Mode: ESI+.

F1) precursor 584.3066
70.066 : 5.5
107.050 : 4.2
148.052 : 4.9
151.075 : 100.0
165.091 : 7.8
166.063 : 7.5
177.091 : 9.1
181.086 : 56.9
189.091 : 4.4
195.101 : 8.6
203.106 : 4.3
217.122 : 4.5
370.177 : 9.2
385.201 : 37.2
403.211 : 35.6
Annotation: Tentative composition C29H46NO11+. (p = 0.68). CE 27.5.
Peak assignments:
  403.211: C23H31O6+
  217.122: C14H17O2+
  203.106: C13H15O2+
  195.101: C11H15O3+
  189.091: C12H13O2+
  181.086: C10H13O3+
  177.091: C11H13O2+
  165.091: C10H13O2+
  151.075: C9H11O2+
  107.050: C7H7O+

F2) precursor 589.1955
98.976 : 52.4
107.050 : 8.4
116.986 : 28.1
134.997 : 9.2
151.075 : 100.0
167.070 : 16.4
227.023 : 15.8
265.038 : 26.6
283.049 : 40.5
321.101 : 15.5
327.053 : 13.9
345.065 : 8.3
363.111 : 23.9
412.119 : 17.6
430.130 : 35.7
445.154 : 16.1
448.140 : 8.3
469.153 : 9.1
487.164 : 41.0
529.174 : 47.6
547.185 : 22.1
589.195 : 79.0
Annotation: Precursor loses C2H2O to 547.185, C2H4O2 to 529.174. Low-mass fragments fit 107.050 C7H7O+. CE 27.5.

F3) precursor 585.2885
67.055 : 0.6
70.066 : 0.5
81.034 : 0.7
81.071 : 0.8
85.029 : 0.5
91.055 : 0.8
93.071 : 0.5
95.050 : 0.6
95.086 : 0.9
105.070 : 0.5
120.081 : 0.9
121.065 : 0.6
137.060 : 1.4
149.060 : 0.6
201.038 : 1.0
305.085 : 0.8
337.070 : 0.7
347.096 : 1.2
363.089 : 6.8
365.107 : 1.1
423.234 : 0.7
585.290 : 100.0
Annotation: Low-mass fragments fit 137.060 C8H9O2+, 121.065 C8H9O+, 120.081 C8H10N+, 105.070 C8H9+. CE 27.5.

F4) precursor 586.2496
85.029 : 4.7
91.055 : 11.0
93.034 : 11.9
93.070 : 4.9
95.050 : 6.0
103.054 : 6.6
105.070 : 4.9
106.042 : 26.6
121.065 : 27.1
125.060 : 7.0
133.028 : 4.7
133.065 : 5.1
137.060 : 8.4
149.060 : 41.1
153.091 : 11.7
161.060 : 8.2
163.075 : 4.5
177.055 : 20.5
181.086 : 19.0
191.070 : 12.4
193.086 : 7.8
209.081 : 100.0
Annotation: Tentatively Citrusin B, COc1cc(C(O)C(CO)Oc2c(OC)cc(C=CCO)cc2OC)ccc1OC1OC(CO)C(O)C(O)C1O or a related isomer (C27H36O13, [M+NH4]+). (p = 0.52). CE 27.5.
Peak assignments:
  209.081: C11H13O4+
  193.086: C11H13O3+
  191.070: C11H11O3+
  181.086: C10H13O3+
  177.055: C10H9O3+
  163.075: C10H11O2+
  161.060: C10H9O2+
  153.091: C9H13O2+
  149.060: C9H9O2+
  137.060: C8H9O2+
  133.065: C9H9O+
  133.028: C8H5O2+
  125.060: C7H9O2+
  121.065: C8H9O+
  106.042: C7H6O+•
  105.070: C8H9+
  103.054: C8H7+
  95.050: C6H7O+
  93.070: C7H9+
  93.034: C6H5O+
  91.055: C7H7+
  85.029: C4H5O2+
Structure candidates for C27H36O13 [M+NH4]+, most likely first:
  Citrusin B, COc1cc(C(O)C(CO)Oc2c(OC)cc(C=CCO)cc2OC)ccc1OC1OC(CO)C(O)C(O)C1O 0.29
  Guaiacylglycerol beta-sinapyl ether 7-O-glucoside, COc1cc(C(OC2OC(CO)C(O)C(O)C2O)C(CO)Oc2c(OC)cc(C=CCO)cc2OC)ccc1O 0.11
  COc1cc(C(O)C(CO)Oc2c(OC)cc(C=CCOC3OC(CO)C(O)C(O)C3O)cc2OC)ccc1O 0.03
  not listed 0.57

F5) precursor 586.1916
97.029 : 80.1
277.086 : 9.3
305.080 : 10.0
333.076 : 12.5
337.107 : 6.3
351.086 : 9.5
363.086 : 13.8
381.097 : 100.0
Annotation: Tentative composition C29H32NO12+. (p = 0.65). CE 27.5.
Peak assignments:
  381.097: C21H17O7+
  363.086: C21H15O6+
  351.086: C20H15O6+
  337.107: C20H17O5+
  333.076: C20H13O5+
  305.080: C19H13O4+
  277.086: C18H13O3+
  97.029: C5H5O2+
Structure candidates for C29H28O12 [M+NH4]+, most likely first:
  CC(=O)OC1C(C)OC(Oc2c3c(c(-c4ccc5c(c4)OCO5)c4cc(CO)c(CO)cc24)C(=O)OC3)C(O)C1O 0.05
  4'-o-acetylpatentiflorin b, COc1cc2c(OC3OC(C)C(OC(C)=O)C(O)C3O)c3c(c(-c4ccc5c(c4)OCO5)c2cc1OC)C(=O)OC3 0.04
  COc1cc2c(OC3OC4COC(C)OC4C(O)C3O)c3c(c(-c4ccc5c(c4)OCO5)c2cc1OC)C(=O)OC3 0.04
  not listed 0.87

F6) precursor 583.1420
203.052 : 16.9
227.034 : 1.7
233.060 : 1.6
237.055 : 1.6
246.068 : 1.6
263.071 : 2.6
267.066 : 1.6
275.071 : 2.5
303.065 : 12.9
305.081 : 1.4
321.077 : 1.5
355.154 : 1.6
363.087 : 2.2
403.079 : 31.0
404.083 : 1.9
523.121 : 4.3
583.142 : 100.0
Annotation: Tentative composition C27H28NaO13+. (p = 0.83). CE 27.5.
Peak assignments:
  583.142: precursor
  523.121: C25H24NaO11+ loss of C2H4O2
  403.079: C21H16NaO7+
  363.087: C21H15O6+
  355.154: C21H23O5+
  321.077: C19H13O5+
  305.081: C19H13O4+
  303.065: C19H11O4+
  275.071: C18H11O3+
  267.066: C16H11O4+
  263.071: C17H11O3+
  237.055: C15H9O3+
  233.060: C16H9O2+
  227.034: C13H7O4+
  203.052: C6H12NaO6+

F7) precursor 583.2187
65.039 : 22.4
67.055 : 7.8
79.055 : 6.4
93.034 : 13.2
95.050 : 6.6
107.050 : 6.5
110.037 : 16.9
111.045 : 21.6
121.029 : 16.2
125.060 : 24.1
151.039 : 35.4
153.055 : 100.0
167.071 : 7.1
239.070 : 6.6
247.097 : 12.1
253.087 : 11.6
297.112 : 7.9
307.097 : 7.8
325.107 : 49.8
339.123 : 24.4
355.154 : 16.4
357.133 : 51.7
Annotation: Tentative composition C31H35O11+. (p = 0.81). CE 27.5.
Peak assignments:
  357.133: C20H21O6+
  355.154: C21H23O5+
  339.123: C20H19O5+
  325.107: C19H17O5+
  307.097: C19H15O4+
  297.112: C18H17O4+
  253.087: C16H13O3+
  247.097: C14H15O4+
  239.070: C15H11O3+
  167.071: C9H11O3+
  153.055: C8H9O3+
  151.039: C8H7O3+
  125.060: C7H9O2+
  121.029: C7H5O2+
  111.045: C6H7O2+
  110.037: C6H6O2+•
  107.050: C7H7O+
  95.050: C6H7O+
  93.034: C6H5O+
  79.055: C6H7+
  67.055: C5H7+
  65.039: C5H5+

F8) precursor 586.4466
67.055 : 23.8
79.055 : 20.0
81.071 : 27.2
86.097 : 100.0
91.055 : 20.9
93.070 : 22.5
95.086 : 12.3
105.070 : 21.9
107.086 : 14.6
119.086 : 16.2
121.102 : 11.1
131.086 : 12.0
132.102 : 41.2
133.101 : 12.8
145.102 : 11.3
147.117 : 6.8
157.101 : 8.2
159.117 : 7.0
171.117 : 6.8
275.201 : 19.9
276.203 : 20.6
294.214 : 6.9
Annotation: Ion C36H60NO5+, likely [M+H]+ of C36H59NO5; structure open. (p = 0.78). CE 27.5.
Peak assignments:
  275.201: C18H27O2+
  171.117: C13H15+
  159.117: C12H15+
  157.101: C12H13+
  147.117: C11H15+
  145.102: C11H13+
  133.101: C10H13+
  132.102: C6H14NO2+
  131.086: C10H11+
  121.102: C9H13+
  119.086: C9H11+
  107.086: C8H11+
  105.070: C8H9+
  95.086: C7H11+
  93.070: C7H9+
  91.055: C7H7+
  86.097: C5H12N+
  81.071: C6H9+
  79.055: C6H7+
  67.055: C5H7+

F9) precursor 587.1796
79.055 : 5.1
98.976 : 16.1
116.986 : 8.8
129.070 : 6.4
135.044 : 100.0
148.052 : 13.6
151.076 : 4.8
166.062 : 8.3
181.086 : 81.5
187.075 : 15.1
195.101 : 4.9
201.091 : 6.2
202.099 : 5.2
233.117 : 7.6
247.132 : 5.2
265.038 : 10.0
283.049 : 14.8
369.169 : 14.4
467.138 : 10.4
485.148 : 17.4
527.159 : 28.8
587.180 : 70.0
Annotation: Precursor loses C2H4O2 to 527.159. Low-mass fragments fit 129.070 C10H9+. CE 27.5.

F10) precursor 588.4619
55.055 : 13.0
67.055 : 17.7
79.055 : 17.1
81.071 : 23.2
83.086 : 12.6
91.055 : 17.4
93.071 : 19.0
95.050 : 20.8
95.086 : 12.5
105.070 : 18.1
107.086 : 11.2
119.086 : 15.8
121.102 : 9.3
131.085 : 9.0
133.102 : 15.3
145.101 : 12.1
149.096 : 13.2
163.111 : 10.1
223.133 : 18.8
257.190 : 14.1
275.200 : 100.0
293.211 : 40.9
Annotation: Tentative composition C36H62NO5+. (p = 0.59). CE 27.5.
Peak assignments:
  293.211: C18H29O3+
  275.200: C18H27O2+
  257.190: C18H25O+
  223.133: C13H19O3+
  163.111: C11H15O+
  149.096: C10H13O+
  145.101: C11H13+
  133.102: C10H13+
  131.085: C10H11+
  121.102: C9H13+
  119.086: C9H11+
  107.086: C8H11+
  105.070: C8H9+
  95.086: C7H11+
  95.050: C6H7O+
  93.071: C7H9+
  91.055: C7H7+
  83.086: C6H11+
  81.071: C6H9+
  79.055: C6H7+
  67.055: C5H7+
  55.055: C4H7+

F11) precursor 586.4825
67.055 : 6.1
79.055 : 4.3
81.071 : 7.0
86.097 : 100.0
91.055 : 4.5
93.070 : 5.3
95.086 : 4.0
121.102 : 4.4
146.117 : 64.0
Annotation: Tentative composition C37H64NO4+. (p = 0.63). CE 27.5.
Peak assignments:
  146.117: C7H16NO2+
  121.102: C9H13+
  95.086: C7H11+
  93.070: C7H9+
  91.055: C7H7+
  86.097: C5H12N+
  81.071: C6H9+
  79.055: C6H7+
  67.055: C5H7+

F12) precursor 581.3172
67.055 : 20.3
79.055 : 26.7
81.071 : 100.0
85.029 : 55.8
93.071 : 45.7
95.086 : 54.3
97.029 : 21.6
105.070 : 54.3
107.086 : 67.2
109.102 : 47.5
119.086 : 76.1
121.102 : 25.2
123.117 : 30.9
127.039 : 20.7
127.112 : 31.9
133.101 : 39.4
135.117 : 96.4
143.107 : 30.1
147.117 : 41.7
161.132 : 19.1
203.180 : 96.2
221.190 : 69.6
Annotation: Low-mass fragments fit 161.132 C12H17+, 147.117 C11H15+, 143.107 C8H15O2+, 135.117 C10H15+, 133.101 C10H13+, 127.112 C8H15O+, 127.039 C6H7O3+, 123.117 C9H15+, 121.102 C9H13+, 119.086 C9H11+, 109.102 C8H13+, 107.086 C8H11+, 105.070 C8H9+, 97.029 C5H5O2+, 95.086 C7H11+, 79.055 C6H7+. CE 27.5.

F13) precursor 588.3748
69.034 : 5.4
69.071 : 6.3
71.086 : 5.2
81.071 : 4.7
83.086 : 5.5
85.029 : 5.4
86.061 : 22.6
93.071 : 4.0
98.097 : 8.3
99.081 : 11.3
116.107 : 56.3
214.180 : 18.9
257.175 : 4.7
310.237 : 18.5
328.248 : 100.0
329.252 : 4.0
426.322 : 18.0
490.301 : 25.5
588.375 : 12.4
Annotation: Precursor loses C6H10O5 to 426.322. Formula candidates: C30H54NO10+, score 0.70. Under C30H54NO10+: fragment formulas: 490.301 C24H44NO9+, 426.322 C24H44NO5+, 328.248 C18H34NO4+, 310.237 C18H32NO3+, 257.175 C14H25O4+, 214.180 C12H24NO2+, 116.107 C6H14NO+, 99.081 C6H11O+, 98.097 C6H12N+, 93.071 C7H9+, 86.061 C4H8NO+, 85.029 C4H5O2+, 83.086 C6H11+, 81.071 C6H9+, 71.086 C5H11+, 69.071 C5H9+, 69.034 C4H5O+. CE 27.5.

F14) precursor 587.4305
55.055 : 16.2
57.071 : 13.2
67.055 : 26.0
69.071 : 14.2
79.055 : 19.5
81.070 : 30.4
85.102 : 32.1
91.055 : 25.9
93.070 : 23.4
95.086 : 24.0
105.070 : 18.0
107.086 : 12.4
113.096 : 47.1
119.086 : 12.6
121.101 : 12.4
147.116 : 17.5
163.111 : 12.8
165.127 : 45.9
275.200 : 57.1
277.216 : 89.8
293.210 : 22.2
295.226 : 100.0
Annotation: Tentative composition C36H59O6+. This spectrum alone may not be enough to confirm it. (p = 0.55). CE 27.5.
Peak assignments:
  295.226: C18H31O3+
  277.216: C18H29O2+
  275.200: C18H27O2+
  165.127: C11H17O+
  163.111: C11H15O+
  147.116: C11H15+
  121.101: C9H13+
  119.086: C9H11+
  113.096: C7H13O+
  107.086: C8H11+
  105.070: C8H9+
  95.086: C7H11+
  93.070: C7H9+
  91.055: C7H7+
  85.102: C6H13+
  81.070: C6H9+
  79.055: C6H7+
  69.071: C5H9+
  67.055: C5H7+
  57.071: C4H9+
  55.055: C4H7+

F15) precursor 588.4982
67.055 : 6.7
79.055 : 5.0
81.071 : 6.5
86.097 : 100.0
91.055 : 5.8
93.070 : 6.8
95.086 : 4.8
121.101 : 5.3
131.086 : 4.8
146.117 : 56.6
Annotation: Formula candidates: C37H66NO4+, score 0.78. Under C37H66NO4+: fragment formulas: 131.086 C10H11+, 121.101 C9H13+, 95.086 C7H11+, 93.070 C7H9+, 91.055 C7H7+, 81.071 C6H9+, 79.055 C6H7+, 67.055 C5H7+. CE 27.5.

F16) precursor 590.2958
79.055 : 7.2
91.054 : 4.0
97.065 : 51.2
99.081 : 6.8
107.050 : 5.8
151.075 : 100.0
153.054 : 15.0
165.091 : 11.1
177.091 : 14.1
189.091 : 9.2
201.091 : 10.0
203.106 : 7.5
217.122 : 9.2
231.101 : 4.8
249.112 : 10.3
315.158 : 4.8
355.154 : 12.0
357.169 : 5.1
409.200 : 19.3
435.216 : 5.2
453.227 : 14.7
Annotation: Formula candidates: C31H44NO10+, score 0.83. Under C31H44NO10+: assigned ions: 453.227 C27H33O6+, 409.200 C25H29O5+, 357.169 C21H25O5+, 355.154 C21H23O5+, 249.112 C14H17O4+, 231.101 C14H15O3+, 217.122 C14H17O2+, 203.106 C13H15O2+, 201.091 C13H13O2+, 189.091 C12H13O2+, 177.091 C11H13O2+, 165.091 C10H13O2+, 153.054 C8H9O3+, 151.075 C9H11O2+, 107.050 C7H7O+, 99.081 C6H11O+, 97.065 C6H9O+, 91.054 C7H7+, 79.055 C6H7+. CE 27.5.

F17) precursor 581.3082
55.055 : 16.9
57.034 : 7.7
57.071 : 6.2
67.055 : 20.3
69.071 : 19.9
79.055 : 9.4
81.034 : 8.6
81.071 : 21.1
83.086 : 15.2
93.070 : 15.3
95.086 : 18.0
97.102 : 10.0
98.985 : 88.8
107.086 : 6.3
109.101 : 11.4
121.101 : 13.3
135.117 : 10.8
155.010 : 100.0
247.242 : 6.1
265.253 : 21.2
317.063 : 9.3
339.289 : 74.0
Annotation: Tentatively the lipid LPI 18:1 (C27H51O12P, [M+H-H2O]+). (p = 0.53). CE 27.5.
Peak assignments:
  339.289: C21H39O3+
  317.063: C9H18O10P+
  265.253: C18H33O+
  247.242: C18H31+
  155.010: C3H8O5P+
  135.117: C10H15+
  121.101: C9H13+
  109.101: C8H13+
  107.086: C8H11+
  98.985: H4O4P+
  97.102: C7H13+
  95.086: C7H11+
  93.070: C7H9+
  83.086: C6H11+
  81.071: C6H9+
  81.034: C5H5O+
  79.055: C6H7+
  69.071: C5H9+
  67.055: C5H7+
  57.071: C4H9+
  57.034: C3H5O+
  55.055: C4H7+

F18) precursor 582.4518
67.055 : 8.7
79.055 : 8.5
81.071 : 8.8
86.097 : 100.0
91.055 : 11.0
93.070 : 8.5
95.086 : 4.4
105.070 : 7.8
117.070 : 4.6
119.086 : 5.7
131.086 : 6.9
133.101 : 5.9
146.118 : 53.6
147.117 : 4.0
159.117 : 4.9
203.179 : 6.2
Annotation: Tentative composition C37H60NO4+. (p = 0.78). CE 27.5.
Peak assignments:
  203.179: C15H23+
  159.117: C12H15+
  147.117: C11H15+
  146.118: C7H16NO2+
  133.101: C10H13+
  131.086: C10H11+
  119.086: C9H11+
  117.070: C9H9+
  105.070: C8H9+
  95.086: C7H11+
  93.070: C7H9+
  91.055: C7H7+
  86.097: C5H12N+
  81.071: C6H9+
  79.055: C6H7+
  67.055: C5H7+

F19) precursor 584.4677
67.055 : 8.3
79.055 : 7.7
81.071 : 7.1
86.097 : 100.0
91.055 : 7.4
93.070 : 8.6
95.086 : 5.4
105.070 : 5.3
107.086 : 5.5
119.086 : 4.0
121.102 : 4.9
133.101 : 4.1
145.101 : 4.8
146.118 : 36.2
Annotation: Tentative composition C37H62NO4+. (p = 0.78). CE 27.5.
Peak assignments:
  146.118: C7H16NO2+
  145.101: C11H13+
  133.101: C10H13+
  121.102: C9H13+
  119.086: C9H11+
  107.086: C8H11+
  105.070: C8H9+
  95.086: C7H11+
  93.070: C7H9+
  91.055: C7H7+
  86.097: C5H12N+
  81.071: C6H9+
  79.055: C6H7+
  67.055: C5H7+

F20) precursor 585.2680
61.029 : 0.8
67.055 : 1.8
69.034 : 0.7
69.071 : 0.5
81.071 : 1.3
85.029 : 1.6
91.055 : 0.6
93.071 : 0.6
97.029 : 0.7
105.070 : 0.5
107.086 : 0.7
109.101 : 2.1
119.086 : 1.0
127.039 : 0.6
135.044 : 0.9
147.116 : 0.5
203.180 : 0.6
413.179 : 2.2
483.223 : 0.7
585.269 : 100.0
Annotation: Low-mass fragments fit 127.039 C6H7O3+, 119.086 C9H11+, 109.101 C8H13+, 105.070 C8H9+. CE 27.5.

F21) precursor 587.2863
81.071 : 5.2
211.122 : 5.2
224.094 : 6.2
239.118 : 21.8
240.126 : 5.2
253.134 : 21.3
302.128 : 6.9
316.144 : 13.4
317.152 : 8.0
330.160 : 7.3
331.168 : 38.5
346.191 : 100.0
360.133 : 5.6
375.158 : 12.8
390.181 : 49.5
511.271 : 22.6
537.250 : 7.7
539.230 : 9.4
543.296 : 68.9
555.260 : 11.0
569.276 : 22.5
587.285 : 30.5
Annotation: Ion C33H39N4O6+, likely [M+H]+ of C33H38N4O6; structure open. Class: Tetrapyrroles and derivatives. (p = 0.89). CE 27.5.
Peak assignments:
  587.285: precursor
  569.276: C33H37N4O5+ loss of H2O
  555.260: C32H35N4O5+ loss of CH4O
  543.296: C32H39N4O4+ loss of CO2
  539.230: C31H31N4O5+ loss of C2H8O
  537.250: C32H33N4O4+ loss of CH6O2
  511.271: C31H35N4O3+ loss of C2H4O3
  390.181: C23H24N3O3+
  375.158: C22H21N3O3+•
  346.191: C22H24N3O+
  331.168: C21H21N3O+•
  330.160: C21H20N3O+
  316.144: C20H18N3O+
  253.134: C16H17N2O+
  239.118: C15H15N2O+
  211.122: C14H15N2+
  81.071: C6H9+
Structure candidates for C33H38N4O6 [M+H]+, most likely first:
  CCC1=C(C)C(=Cc2[nH]c(C=C3N=C(C=C4NC(=O)C(C)=C4CC)C(C)=C3CCC(=O)O)c(CCC(=O)O)c2C)NC1=O 0.07
  CCC1=C(C)C(=O)NC1=CC1=NC(=Cc2[nH]c(C=C3NC(=O)C(C)=C3CC)c(C)c2CCC(=O)O)C(CCC(=O)O)=C1C 0.05
  not listed 0.88

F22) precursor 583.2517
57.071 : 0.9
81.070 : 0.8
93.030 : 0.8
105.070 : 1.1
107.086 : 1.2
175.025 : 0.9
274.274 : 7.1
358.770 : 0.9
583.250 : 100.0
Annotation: Low-mass fragments fit 107.086 C8H11+, 105.070 C8H9+, 81.070 C6H9+. CE 27.5.

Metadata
Species named by the depositors: Rostellularia procumbens
MS platform: Q Exactive
Dataset: Reference metabolome of Rostellularia procumbens, several tissues, redundant spectra removed
